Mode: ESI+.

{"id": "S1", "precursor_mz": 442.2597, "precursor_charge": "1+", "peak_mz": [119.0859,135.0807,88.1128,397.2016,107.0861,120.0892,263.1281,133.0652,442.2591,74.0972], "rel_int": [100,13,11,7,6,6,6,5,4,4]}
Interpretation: Ranked ion formulas (unconfirmed): C26H36NO5+ (score 0.85, explains 86%). If C26H36NO5+: fragments: 397.2016 C24H29O5+, 263.1281 C15H19O4+, 135.0807 C9H11O+, 133.0652 C9H9O+, 119.0859 C9H11+, 107.0861 C8H11+, 88.1128 C5H14N+. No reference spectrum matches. Eluted at 65 s.

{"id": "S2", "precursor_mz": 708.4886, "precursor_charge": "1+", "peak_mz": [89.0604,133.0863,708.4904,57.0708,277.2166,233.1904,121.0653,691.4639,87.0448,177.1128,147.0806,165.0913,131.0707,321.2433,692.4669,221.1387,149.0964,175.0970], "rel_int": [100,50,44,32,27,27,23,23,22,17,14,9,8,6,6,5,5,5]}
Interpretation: Tentatively Octoxynol-11, CC(C)(C)CC(C)(C)c1ccc(OCCOCCOCCOCCOCCOCCOCCOCCOCCOCCOCCO)cc1 (C36H66O12, [M+NH4]+). Class: Benzene and substituted derivatives. Estimated probability 0.64. Eluted at 70 s.
Annotated peaks: 57.0708 C4H9+; 87.0448 C4H7O2+; 89.0604 C4H9O2+; 121.0653 C8H9O+; 131.0707 C6H11O3+; 133.0863 C6H13O3+; 147.0806 C10H11O+; 149.0964 C10H13O+; 165.0913 C10H13O2+; 175.0970 C8H15O4+; 177.1128 C8H17O4+; 221.1387 C10H21O5+; 233.1904 C16H25O+; 277.2166 C18H29O2+; 321.2433 C20H33O3+; 691.4639 C36H67O12+ (NH3 lost); 708.4904 C36H70NO12+ (precursor)
Ranked candidates for C36H66O12 [M+NH4]+: Octoxynol-11, CC(C)(C)CC(C)(C)c1ccc(OCCOCCOCCOCCOCCOCCOCCOCCOCCOCCOCCO)cc1, p=0.64; CCCCCCCCc1ccc(OCCOCCOCCOCCOCCOCCOCCOCCOCCOCCOCCO)cc1, p=0.03; none of these, p=0.33

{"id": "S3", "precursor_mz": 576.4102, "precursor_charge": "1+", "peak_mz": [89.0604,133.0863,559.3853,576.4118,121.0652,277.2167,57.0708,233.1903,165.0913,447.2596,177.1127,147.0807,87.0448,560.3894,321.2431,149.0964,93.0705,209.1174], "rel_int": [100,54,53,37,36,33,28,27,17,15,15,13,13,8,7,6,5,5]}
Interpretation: Tentatively Anapoe-X-114, CC(C)(C)CC(C)(C)c1ccc(OCCOCCOCCOCCOCCOCCOCCOCCO)cc1 (C30H54O9, [M+NH4]+). Estimated probability 0.54. Eluted at 73 s.
Annotated peaks: 57.0708 C4H9+; 87.0448 C4H7O2+; 89.0604 C4H9O2+; 93.0705 C7H9+; 121.0652 C8H9O+; 133.0863 C6H13O3+; 147.0807 C10H11O+; 149.0964 C10H13O+; 165.0913 C10H13O2+; 177.1127 C8H17O4+; 209.1174 C12H17O3+; 233.1903 C16H25O+; 277.2167 C18H29O2+; 447.2596 C22H39O9+ (C8H19N lost); 559.3853 C30H55O9+ (NH3 lost); 576.4118 C30H58NO9+ (precursor)
Ranked candidates for C30H54O9 [M+NH4]+: Anapoe-X-114, CC(C)(C)CC(C)(C)c1ccc(OCCOCCOCCOCCOCCOCCOCCOCCO)cc1, p=0.54; CCCCCCCCc1ccc(OCCOCCOCCOCCOCCOCCOCCOCCO)cc1, p=0.11; none of these, p=0.35

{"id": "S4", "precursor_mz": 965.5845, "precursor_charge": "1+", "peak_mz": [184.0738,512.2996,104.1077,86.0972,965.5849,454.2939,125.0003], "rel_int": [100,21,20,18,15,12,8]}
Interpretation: Fragments with one fitting formula: 104.1077 C5H14NO+, 86.0972 C5H12N+. Commonly read as 104.1077 (choline), though other structures fit. Formula: undetermined. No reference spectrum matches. Eluted at 69 s.

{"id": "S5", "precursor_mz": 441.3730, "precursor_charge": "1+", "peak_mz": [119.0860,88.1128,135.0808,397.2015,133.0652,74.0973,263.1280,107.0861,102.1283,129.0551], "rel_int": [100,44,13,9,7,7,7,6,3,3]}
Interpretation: Fragments with one fitting formula: 119.0860 C9H11+, 107.0861 C8H11+, 88.1128 C5H14N+, 74.0973 C4H12N+. Formula: undetermined. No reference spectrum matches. Eluted at 64 s.

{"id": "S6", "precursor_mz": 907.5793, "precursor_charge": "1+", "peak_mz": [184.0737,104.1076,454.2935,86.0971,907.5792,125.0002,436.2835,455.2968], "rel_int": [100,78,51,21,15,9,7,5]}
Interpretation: Ion formula probably C42H89N2O14P2+. Class: Glycerophospholipids. Estimated probability 0.84. Eluted at 68 s.
Annotated peaks: 86.0971 C5H12N+; 104.1076 C5H14NO+; 125.0002 C2H6O4P+; 184.0737 C5H15NO4P+; 436.2835 C21H43NO6P+; 907.5792 C42H89N2O14P2+ (precursor)

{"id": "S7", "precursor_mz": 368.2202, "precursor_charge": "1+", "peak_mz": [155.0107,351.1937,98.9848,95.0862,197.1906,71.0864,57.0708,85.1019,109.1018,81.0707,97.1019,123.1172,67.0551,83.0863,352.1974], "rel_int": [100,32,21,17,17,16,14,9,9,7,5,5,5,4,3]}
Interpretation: Ion formula probably C16H35NO6P+. Another ion of the same compound would help confirm this. Estimated probability 0.61. Eluted at 66 s.
Annotated peaks: 57.0708 C4H9+; 67.0551 C5H7+; 71.0864 C5H11+; 81.0707 C6H9+; 85.1019 C6H13+; 95.0862 C7H11+; 97.1019 C7H13+; 98.9848 H4O4P+; 109.1018 C8H13+; 123.1172 C9H15+; 155.0107 C3H8O5P+; 197.1906 C13H25O+ (C3H10NO5P lost); 351.1937 C16H32O6P+ (NH3 lost)

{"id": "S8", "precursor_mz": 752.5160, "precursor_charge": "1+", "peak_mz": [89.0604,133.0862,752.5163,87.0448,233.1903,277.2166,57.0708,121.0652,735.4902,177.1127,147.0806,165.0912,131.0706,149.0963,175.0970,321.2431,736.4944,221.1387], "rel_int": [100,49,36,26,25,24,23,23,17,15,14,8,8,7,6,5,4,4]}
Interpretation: Likely CC(C)(C)CC(C)(C)c1ccc(OCCOCCOCCOCCOCCOCCOCCOCCOCCOCCOCCOCCO)cc1 (C38H70O13, [M+NH4]+). Class: Benzene and substituted derivatives. Estimated probability 0.74. Eluted at 69 s.
Annotated peaks: 57.0708 C4H9+ (piece *C(C)(C)C); 87.0448 C4H7O2+; 89.0604 C4H9O2+ (piece *CCOCCO); 121.0652 C8H9O+; 131.0706 C6H11O3+; 133.0862 C6H13O3+ (piece *CCOCCOCCO); 147.0806 C10H11O+; 149.0963 C10H13O+; 165.0912 C10H13O2+; 175.0970 C8H15O4+; 177.1127 C8H17O4+ (piece *CCOCCOCCOCCO); 233.1903 C16H25O+ (piece *CCOc1ccc(C(C)(C)CC(C)(C)C)cc1); 277.2166 C18H29O2+ (piece *CCOCCOc1ccc(C(C)(C)CC(C)(C)C)cc1); 321.2431 C20H33O3+ (piece *CCOCCOCCOc1ccc(C(C)(C)CC(C)(C)C)cc1); 735.4902 C38H71O13+ (NH3 lost); 752.5163 C38H74NO13+ (precursor)
Ranked candidates for C38H70O13 [M+NH4]+: CC(C)(C)CC(C)(C)c1ccc(OCCOCCOCCOCCOCCOCCOCCOCCOCCOCCOCCOCCO)cc1, p=0.74; CCCCCCCCc1ccc(OCCOCCOCCOCCOCCOCCOCCOCCOCCOCCOCCOCCO)cc1, p=0.04; none of these, p=0.22

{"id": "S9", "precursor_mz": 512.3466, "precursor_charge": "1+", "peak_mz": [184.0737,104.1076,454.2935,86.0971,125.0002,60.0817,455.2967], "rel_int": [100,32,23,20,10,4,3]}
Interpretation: Fragments with one fitting formula: 104.1076 C5H14NO+, 86.0971 C5H12N+. Commonly read as 104.1076 (choline), though other structures fit. Formula: undetermined. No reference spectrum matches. Eluted at 68 s.

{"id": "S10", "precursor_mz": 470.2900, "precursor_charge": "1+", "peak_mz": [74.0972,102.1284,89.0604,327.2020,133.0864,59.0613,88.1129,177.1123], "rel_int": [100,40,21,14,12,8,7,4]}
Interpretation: Fragments with one fitting formula: 133.0864 C6H13O3+, 102.1284 C6H16N+, 89.0604 C4H9O2+, 88.1129 C5H14N+, 74.0972 C4H12N+, 59.0613 C2H7N2+. Commonly read as 89.0604 (polyethylene glycol unit), though other structures fit. Formula: undetermined. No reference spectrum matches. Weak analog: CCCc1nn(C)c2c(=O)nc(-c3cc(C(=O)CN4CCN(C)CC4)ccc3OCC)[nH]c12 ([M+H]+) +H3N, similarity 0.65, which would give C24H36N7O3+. Eluted at 67 s.

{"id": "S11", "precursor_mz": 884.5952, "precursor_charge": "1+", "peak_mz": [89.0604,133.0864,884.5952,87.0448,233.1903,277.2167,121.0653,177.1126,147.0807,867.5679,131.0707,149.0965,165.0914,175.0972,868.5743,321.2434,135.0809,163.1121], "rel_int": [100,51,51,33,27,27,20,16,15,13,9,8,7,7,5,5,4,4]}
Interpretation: Tentatively CC(C)(C)CC(C)(C)c1ccc(OCCOCCOCCOCCOCCOCCOCCOCCOCCOCCOCCOCCOCCOCCOCCO)cc1 (C44H82O16, [M+NH4]+). Estimated probability 0.56. Eluted at 68 s.
Annotated peaks: 87.0448 C4H7O2+; 89.0604 C4H9O2+; 121.0653 C8H9O+; 131.0707 C6H11O3+; 133.0864 C6H13O3+; 135.0809 C9H11O+; 147.0807 C10H11O+; 149.0965 C10H13O+; 165.0914 C10H13O2+; 175.0972 C8H15O4+; 177.1126 C8H17O4+; 233.1903 C16H25O+; 277.2167 C18H29O2+; 321.2434 C20H33O3+; 867.5679 C44H83O16+ (NH3 lost); 884.5952 C44H86NO16+ (precursor)
Ranked candidates for C44H82O16 [M+NH4]+: CC(C)(C)CC(C)(C)c1ccc(OCCOCCOCCOCCOCCOCCOCCOCCOCCOCCOCCOCCOCCOCCOCCO)cc1, p=0.56; none of these, p=0.44

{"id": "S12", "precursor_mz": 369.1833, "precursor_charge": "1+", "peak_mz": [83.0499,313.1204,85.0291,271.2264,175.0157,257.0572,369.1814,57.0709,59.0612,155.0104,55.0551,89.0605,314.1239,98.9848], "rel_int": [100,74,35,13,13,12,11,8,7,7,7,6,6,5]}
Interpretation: Neutral losses: C4H8 to 313.1204. Fragments with one fitting formula: 89.0605 C4H9O2+, 85.0291 C4H5O2+, 83.0499 C5H7O+, 59.0612 C2H7N2+, 57.0709 C4H9+, 55.0551 C4H7+. Formula: undetermined. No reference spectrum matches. Eluted at 64 s.

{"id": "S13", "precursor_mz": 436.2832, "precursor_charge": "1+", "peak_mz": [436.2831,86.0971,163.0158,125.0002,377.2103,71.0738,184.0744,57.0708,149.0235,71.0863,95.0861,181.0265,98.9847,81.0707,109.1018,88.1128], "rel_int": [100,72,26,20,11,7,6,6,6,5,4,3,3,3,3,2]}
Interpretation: Ion formula probably C21H43NO6P+. Another ion of the same compound would help confirm this. Estimated probability 0.85. Eluted at 65 s.
Annotated peaks: 57.0708 C4H9+; 71.0863 C5H11+; 86.0971 C5H12N+; 95.0861 C7H11+; 98.9847 H4O4P+; 125.0002 C2H6O4P+; 149.0235 C8H5O3+; 163.0158 C5H8O4P+; 181.0265 C5H10O5P+; 184.0744 C5H15NO4P+; 377.2103 C18H34O6P+ (C3H9N lost); 436.2831 C21H43NO6P+ (precursor)

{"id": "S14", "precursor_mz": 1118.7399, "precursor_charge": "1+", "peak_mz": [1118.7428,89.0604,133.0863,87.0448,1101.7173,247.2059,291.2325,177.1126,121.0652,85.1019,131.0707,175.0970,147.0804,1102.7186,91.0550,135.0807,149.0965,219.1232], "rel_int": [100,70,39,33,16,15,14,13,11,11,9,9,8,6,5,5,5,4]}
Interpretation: Neutral losses: NH3 to 1101.7173. Fragments with one fitting formula: 131.0707 C6H11O3+, 121.0652 C8H9O+, 91.0550 C7H7+, 89.0604 C4H9O2+, 87.0448 C4H7O2+, 85.1019 C6H13+. Commonly read as 89.0604 (polyethylene glycol unit), though other structures fit. Formula: undetermined. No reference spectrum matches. Eluted at 74 s.

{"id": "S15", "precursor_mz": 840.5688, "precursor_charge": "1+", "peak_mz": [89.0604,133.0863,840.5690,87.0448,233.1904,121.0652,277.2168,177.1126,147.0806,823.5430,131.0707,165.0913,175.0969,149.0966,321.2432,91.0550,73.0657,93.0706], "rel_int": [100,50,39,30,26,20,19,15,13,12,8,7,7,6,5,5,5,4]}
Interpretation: Ion C42H82NO15+, likely [M+NH4]+ of C42H78O15; structure open. Estimated probability 0.73. Eluted at 68 s.
Annotated peaks: 73.0657 C4H9O+; 87.0448 C4H7O2+; 89.0604 C4H9O2+; 91.0550 C7H7+; 93.0706 C7H9+; 121.0652 C8H9O+; 131.0707 C6H11O3+; 133.0863 C6H13O3+; 147.0806 C10H11O+; 149.0966 C10H13O+; 165.0913 C10H13O2+; 175.0969 C8H15O4+; 177.1126 C8H17O4+; 233.1904 C16H25O+; 277.2168 C18H29O2+; 321.2432 C20H33O3+; 823.5430 C42H79O15+ (NH3 lost); 840.5690 C42H82NO15+ (precursor)
Ranked candidates for C42H78O15 [M+NH4]+: Triton X-100.14, CC(C)(C)CC(C)(C)c1ccc(OCCOCCOCCOCCOCCOCCOCCOCCOCCOCCOCCOCCOCCOCCO)cc1, p=0.30; CCCCCCCCc1ccc(OCCOCCOCCOCCOCCOCCOCCOCCOCCOCCOCCOCCOCCOCCO)cc1, p=0.15; none of these, p=0.55

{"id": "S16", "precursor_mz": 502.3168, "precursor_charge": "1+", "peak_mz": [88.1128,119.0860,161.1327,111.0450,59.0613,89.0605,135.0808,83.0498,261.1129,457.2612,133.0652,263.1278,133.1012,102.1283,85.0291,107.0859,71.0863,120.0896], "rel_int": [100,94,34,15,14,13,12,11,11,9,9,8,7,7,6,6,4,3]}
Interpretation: Ion formula C29H44NO6+; adduct and structure open. This scan alone may not settle the call. Estimated probability 0.92. Eluted at 68 s.
Annotated peaks: 71.0863 C5H11+; 83.0498 C5H7O+; 85.0291 C4H5O2+; 107.0859 C8H11+; 111.0450 C6H7O2+; 119.0860 C9H11+; 133.0652 C9H9O+; 133.1012 C10H13+; 135.0808 C9H11O+; 161.1327 C12H17+; 261.1129 C15H17O4+; 457.2612 C27H37O6+ (C2H7N lost)

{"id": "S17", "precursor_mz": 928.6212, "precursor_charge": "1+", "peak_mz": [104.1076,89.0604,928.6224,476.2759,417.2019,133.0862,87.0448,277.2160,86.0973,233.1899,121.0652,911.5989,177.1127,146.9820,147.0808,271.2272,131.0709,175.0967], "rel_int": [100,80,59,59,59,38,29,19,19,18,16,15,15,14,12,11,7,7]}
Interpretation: Ion formula probably C46H90NO17+. This scan alone may not settle the call. Estimated probability 0.76. Eluted at 68 s.
Annotated peaks: 87.0448 C4H7O2+; 89.0604 C4H9O2+; 121.0652 C8H9O+; 131.0709 C6H11O3+; 133.0862 C6H13O3+; 147.0808 C10H11O+; 175.0967 C8H15O4+; 177.1127 C8H17O4+; 271.2272 C16H31O3+; 417.2019 C19H31NO9+•; 911.5989 C46H87O17+ (NH3 lost); 928.6224 C46H90NO17+ (precursor)

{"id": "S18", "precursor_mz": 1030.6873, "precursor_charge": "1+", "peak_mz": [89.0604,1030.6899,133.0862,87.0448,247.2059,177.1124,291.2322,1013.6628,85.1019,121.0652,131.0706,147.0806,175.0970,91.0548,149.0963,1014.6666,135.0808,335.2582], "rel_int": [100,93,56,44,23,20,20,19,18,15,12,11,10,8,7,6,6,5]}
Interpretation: Likely CCCCCCCCCc1ccc(OCCOCCOCCOCCOCCOCCOCCOCCOCCOCCOCCOCCOCCOCCOCCOCCOCCOCCO)cc1 (C51H96O19, [M+NH4]+). Estimated probability 0.74. Eluted at 74 s.
Annotated peaks: 85.1019 C6H13+ (piece *CCCCCC); 87.0448 C4H7O2+; 89.0604 C4H9O2+ (piece *CCOCCO); 91.0548 C7H7+ benzyl/tropylium; 121.0652 C8H9O+; 131.0706 C6H11O3+; 133.0862 C6H13O3+ (piece *CCOCCOCCO); 135.0808 C9H11O+; 147.0806 C10H11O+; 149.0963 C10H13O+; 175.0970 C8H15O4+; 177.1124 C8H17O4+ (piece *CCOCCOCCOCCO); 247.2059 C17H27O+ (piece *CCOc1ccc(CCCCCCCCC)cc1); 291.2322 C19H31O2+ (piece *CCOCCOc1ccc(CCCCCCCCC)cc1); 335.2582 C21H35O3+ (piece *CCOCCOCCOc1ccc(CCCCCCCCC)cc1); 1013.6628 C51H97O19+ (NH3 lost); 1030.6899 C51H100NO19+ (precursor)
Ranked candidates for C51H96O19 [M+NH4]+: CCCCCCCCCc1ccc(OCCOCCOCCOCCOCCOCCOCCOCCOCCOCCOCCOCCOCCOCCOCCOCCOCCOCCO)cc1, p=0.74; none of these, p=0.26

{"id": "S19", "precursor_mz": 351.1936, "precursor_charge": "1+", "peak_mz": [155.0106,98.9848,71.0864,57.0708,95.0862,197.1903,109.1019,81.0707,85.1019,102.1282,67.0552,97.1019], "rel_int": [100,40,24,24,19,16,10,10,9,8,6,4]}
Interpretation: A weak lead: LPA 13:0, C16H33O7P, [M+H-H2O]+. Estimated probability 0.53. Eluted at 66 s.
Annotated peaks: 57.0708 C4H9+; 67.0552 C5H7+; 71.0864 C5H11+; 81.0707 C6H9+; 85.1019 C6H13+; 95.0862 C7H11+; 97.1019 C7H13+; 98.9848 H4O4P+; 109.1019 C8H13+; 155.0106 C3H8O5P+ (C13H24O lost); 197.1903 C13H25O+ (C3H7O5P lost)

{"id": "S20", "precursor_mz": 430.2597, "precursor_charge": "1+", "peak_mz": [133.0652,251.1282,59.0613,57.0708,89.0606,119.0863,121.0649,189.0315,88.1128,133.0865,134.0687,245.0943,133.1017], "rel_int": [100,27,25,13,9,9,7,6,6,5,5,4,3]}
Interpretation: Ion formula probably C25H36NO5+. Estimated probability 0.66. Eluted at 68 s.
Annotated peaks: 57.0708 C4H9+; 88.1128 C5H14N+; 119.0863 C9H11+; 121.0649 C8H9O+; 133.0652 C9H9O+; 251.1282 C14H19O4+ (C11H17NO lost)

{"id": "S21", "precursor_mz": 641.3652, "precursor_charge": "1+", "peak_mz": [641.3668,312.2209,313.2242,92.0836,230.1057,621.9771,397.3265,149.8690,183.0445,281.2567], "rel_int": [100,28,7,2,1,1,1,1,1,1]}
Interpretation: Ion formula probably C32H58KO10+. Another ion of the same compound would help confirm this. Eluted at 74 s.

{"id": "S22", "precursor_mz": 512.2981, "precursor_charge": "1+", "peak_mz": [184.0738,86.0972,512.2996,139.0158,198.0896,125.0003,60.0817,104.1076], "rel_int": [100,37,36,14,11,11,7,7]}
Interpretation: A weak lead: PC 15:0;O, C23H46NO9P, [M+H]+. Estimated probability 0.68. Eluted at 70 s.
Annotated peaks: 60.0817 C3H10N+; 86.0972 C5H12N+; 104.1076 C5H14NO+; 125.0003 C2H6O4P+; 139.0158 C3H8O4P+; 184.0738 C5H15NO4P+; 198.0896 C6H17NO4P+; 512.2996 C23H47NO9P+ (precursor)

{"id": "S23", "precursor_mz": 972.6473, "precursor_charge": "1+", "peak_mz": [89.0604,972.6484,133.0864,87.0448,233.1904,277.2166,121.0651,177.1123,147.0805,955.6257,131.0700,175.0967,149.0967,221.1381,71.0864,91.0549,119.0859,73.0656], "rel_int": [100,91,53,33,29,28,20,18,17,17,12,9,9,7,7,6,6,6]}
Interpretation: Ion C48H94NO18+, likely [M+NH4]+ of C48H90O18; structure open. Estimated probability 0.70. Eluted at 67 s.
Annotated peaks: 71.0864 C5H11+; 73.0656 C4H9O+; 87.0448 C4H7O2+; 89.0604 C4H9O2+; 91.0549 C7H7+; 119.0859 C9H11+; 121.0651 C8H9O+; 131.0700 C6H11O3+; 133.0864 C6H13O3+; 147.0805 C10H11O+; 149.0967 C10H13O+; 175.0967 C8H15O4+; 177.1123 C8H17O4+; 233.1904 C16H25O+; 277.2166 C18H29O2+; 955.6257 C48H91O18+ (NH3 lost); 972.6484 C48H94NO18+ (precursor)
Ranked candidates for C48H90O18 [M+NH4]+: CC(C)(C)CC(C)(C)c1ccc(OCCOCCOCCOCCOCCOCCOCCOCCOCCOCCOCCOCCOCCOCCOCCOCCOCCO)cc1, p=0.41; CCCCCCCCc1ccc(OCCOCCOCCOCCOCCOCCOCCOCCOCCOCCOCCOCCOCCOCCOCCOCCOCCO)cc1, p=0.09; none of these, p=0.50

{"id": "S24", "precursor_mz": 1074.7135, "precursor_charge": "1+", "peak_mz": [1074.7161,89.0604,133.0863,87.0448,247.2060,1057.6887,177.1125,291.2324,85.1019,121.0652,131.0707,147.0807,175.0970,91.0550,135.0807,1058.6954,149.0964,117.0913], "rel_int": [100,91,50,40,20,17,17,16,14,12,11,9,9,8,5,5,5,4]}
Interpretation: Neutral losses: NH3 to 1057.6887. Fragments with one fitting formula: 131.0707 C6H11O3+, 121.0652 C8H9O+, 91.0550 C7H7+, 89.0604 C4H9O2+, 87.0448 C4H7O2+, 85.1019 C6H13+. Commonly read as 89.0604 (polyethylene glycol unit), though other structures fit. Formula: undetermined. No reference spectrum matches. Eluted at 74 s.

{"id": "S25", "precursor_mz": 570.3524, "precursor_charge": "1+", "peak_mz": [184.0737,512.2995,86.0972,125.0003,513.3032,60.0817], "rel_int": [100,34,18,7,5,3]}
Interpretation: Fragments with one fitting formula: 86.0972 C5H12N+. Ranked ion formulas (unconfirmed): C30H49N3NaO6+ (score 0.14, explains 94%). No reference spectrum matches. Eluted at 69 s.

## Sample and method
Source: Homo sapiens
Sample: extract: chloroform/methanol (2:1); material: plasma; method: positive mode (ESI+)
Data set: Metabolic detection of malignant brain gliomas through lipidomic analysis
